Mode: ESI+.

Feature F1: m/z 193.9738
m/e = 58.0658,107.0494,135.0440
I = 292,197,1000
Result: No annotation. It comes off at 7.2 min.

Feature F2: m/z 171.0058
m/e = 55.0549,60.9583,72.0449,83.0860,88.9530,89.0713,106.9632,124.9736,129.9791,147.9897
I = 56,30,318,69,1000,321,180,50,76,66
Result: Ion formula probably C8H4NaO3+. This ion alone may not settle the call. Some main peaks are unassigned, so the spectrum may be mixed. It comes off at 7.0 min.

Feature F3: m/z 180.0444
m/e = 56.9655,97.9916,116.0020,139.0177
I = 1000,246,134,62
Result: Probably not a sample metabolite as such: calcium adduct ion, CaC6H10N3O+. It comes off at 6.9 min.

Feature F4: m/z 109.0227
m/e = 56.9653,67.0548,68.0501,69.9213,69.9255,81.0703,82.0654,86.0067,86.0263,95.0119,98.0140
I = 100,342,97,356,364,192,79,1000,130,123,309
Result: Not annotated. It comes off at 7.3 min.

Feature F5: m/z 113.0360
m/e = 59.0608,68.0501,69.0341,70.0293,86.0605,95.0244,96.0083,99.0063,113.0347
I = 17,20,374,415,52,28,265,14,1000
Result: [M+H]+ of C4H4N2O2; best candidate, uncertain: Uracil, O=c1cc[nH]c(=O)[nH]1. It comes off at 7.3 min.
Structure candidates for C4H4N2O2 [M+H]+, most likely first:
  Uracil, O=c1cc[nH]c(=O)[nH]1 (0.52)
  not listed (0.48)
Peaks:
  m/z 113.0347 C4H5N2O2+ precursor
  m/z 96.0083 C4H2NO2+ loss of NH3
  m/z 95.0244 C4H3N2O+ loss of H2O
  m/z 70.0293 C3H4NO+ loss of HNCO

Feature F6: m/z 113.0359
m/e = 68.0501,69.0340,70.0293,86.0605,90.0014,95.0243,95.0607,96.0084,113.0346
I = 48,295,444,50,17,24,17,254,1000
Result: [M+H]+ of C4H4N2O2; best candidate, uncertain: Uracil, O=c1cc[nH]c(=O)[nH]1. It comes off at 7.0 min.
Structure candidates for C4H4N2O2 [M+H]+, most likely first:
  Uracil, O=c1cc[nH]c(=O)[nH]1 (0.52)
  not listed (0.48)
Peaks:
  m/z 113.0346 C4H5N2O2+ precursor
  m/z 96.0084 C4H2NO2+ loss of NH3
  m/z 95.0243 C4H3N2O+ loss of H2O
  m/z 70.0293 C3H4NO+ loss of HNCO

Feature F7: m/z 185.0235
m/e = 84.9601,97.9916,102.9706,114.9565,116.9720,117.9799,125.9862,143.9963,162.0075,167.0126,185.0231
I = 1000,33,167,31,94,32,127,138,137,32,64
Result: Probably not a sample metabolite as such: calcium adduct ion, CaC5H9N2O3+. It comes off at 7.0 min.

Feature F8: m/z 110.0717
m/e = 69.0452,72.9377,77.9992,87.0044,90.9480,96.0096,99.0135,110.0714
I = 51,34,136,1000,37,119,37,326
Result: Ion formula probably C5H8N3+. This scan alone may not settle the call. Some main peaks are unassigned, so the spectrum may be mixed. It comes off at 7.0 min.

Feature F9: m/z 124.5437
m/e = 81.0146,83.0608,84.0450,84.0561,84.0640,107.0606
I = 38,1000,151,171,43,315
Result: Unknown. It comes off at 7.0 min.

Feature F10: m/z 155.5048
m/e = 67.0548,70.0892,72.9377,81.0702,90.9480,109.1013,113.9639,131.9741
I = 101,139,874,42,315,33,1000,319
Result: Likely inorganic or metal-containing ion. It comes off at 7.2 min.

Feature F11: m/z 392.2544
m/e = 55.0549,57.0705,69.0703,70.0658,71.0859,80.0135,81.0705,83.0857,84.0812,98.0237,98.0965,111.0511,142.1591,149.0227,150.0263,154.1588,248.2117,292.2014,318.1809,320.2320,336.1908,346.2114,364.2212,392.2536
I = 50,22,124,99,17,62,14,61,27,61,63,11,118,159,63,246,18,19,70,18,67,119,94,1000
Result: Mass differences fit C4H8 to 336.1908. Ranked ion formulas (unconfirmed): C21H34N3O4+, score 0.54. Top candidate: [M+H]+ of C21H33N3O4. Under C21H34N3O4+: fragments: 346.2114 C19H28N3O3+, 336.1908 C17H26N3O4+, 320.2320 C18H30N3O2+, 318.1809 C17H24N3O3+, 292.2014 C16H26N3O2+, 248.2117 C15H26N3+, 154.1588 C10H20N+, 149.0227 C8H5O3+, 142.1591 C9H20N+, 98.0965 C6H12N+, 98.0237 C4H4NO2+, 84.0812 C5H10N+, 83.0857 C6H11+, 81.0705 C6H9+, 80.0135 C4H2NO+, 71.0859 C5H11+, 70.0658 C4H8N+, 69.0703 C5H9+, 57.0705 C4H9+, 55.0549 C4H7+. It comes off at 7.2 min.

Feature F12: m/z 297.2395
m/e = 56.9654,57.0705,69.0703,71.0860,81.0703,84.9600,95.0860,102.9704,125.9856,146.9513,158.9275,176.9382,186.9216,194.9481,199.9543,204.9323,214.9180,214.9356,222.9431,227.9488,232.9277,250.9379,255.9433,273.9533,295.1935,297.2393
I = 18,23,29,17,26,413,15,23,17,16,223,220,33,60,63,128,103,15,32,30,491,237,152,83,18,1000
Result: Likely inorganic or metal-containing ion. It comes off at 7.3 min.

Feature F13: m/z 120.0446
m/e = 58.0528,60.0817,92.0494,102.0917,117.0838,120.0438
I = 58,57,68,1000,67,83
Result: By mass alone: 92.0494 C6H6N+. It comes off at 6.9 min.

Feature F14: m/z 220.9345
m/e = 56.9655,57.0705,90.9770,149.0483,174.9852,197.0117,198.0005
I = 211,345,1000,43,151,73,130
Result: Likely inorganic or metal-containing ion. This scan alone may not settle the call. It comes off at 6.9 min.

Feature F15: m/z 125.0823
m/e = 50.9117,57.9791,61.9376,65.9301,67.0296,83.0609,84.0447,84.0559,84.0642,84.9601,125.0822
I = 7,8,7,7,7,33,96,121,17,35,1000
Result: By mass alone: 84.0447 C4H6NO+, 83.0609 C4H7N2+, 67.0296 C3H3N2+. Commonly read as 84.0447 (glutamate or glutamine fragment), though other structures fit. It comes off at 7.3 min.

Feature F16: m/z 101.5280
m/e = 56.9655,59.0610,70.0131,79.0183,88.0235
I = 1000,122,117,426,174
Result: No confident match or formula. It comes off at 7.2 min.

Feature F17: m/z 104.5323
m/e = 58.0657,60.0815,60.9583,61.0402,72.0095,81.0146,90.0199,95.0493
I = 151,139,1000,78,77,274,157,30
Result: Not annotated. It comes off at 7.0 min.

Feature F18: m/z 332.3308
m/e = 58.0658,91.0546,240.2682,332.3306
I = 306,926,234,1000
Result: Likely Benzyl-dimethyl-tetradecylammonium, CCCCCCCCCCCCCC[N+](C)(C)Cc1ccccc1 or a close isomer (C23H42N, [M]+). It comes off at 7.0 min.
Structure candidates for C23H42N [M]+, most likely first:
  Benzyl-dimethyl-tetradecylammonium, CCCCCCCCCCCCCC[N+](C)(C)Cc1ccccc1 (0.80)
  not listed (0.20)
Peaks:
  m/z 332.3306 C23H42N+ precursor
  m/z 240.2682 C16H34N+ loss of C7H8
  m/z 91.0546 C7H7+
  m/z 58.0658 C3H8N+

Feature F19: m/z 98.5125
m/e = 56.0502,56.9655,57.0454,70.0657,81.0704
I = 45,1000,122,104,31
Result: Unknown. It comes off at 7.3 min.

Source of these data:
Instrument: Q Exactive Plus
Study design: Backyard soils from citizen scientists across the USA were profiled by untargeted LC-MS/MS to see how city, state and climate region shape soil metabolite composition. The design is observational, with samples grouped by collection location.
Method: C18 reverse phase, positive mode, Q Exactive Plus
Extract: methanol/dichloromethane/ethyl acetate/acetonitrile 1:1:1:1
Material: backyard soil
State: CA
Setting: city: Ladera Ranch
Study: Universtiy of Oklahoma USA soils 2019
